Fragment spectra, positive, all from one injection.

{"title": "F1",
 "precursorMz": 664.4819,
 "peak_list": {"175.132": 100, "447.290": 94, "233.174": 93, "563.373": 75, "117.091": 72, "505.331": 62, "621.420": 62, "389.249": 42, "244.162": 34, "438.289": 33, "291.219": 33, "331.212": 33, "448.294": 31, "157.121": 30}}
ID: Small ions: 117.091 C6H13O2+. Retention time: 740 s.

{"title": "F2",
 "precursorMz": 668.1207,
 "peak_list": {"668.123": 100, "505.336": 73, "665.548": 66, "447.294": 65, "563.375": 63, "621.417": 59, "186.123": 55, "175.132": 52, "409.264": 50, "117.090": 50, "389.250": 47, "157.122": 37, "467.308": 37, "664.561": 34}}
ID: Not annotated. Retention time: 742 s.

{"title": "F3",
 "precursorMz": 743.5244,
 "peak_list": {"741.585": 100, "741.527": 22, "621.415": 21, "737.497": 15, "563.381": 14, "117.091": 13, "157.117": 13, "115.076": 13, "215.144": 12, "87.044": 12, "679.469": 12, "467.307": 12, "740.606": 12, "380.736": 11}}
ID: Small ions: 117.091 C6H13O2+, 115.076 C6H11O2+, 87.044 C4H7O2+. Retention time: 742 s.

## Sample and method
Sample origin: Homo sapiens
MS platform: maXis
Study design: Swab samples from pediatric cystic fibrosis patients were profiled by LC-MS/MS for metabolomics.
Method: maXis LC-MS/MS
Clinical group: pediatric cystic fibrosis
Project: Pediatric CF samples
Tags: Cystic fibrosis, pediatric
Accession: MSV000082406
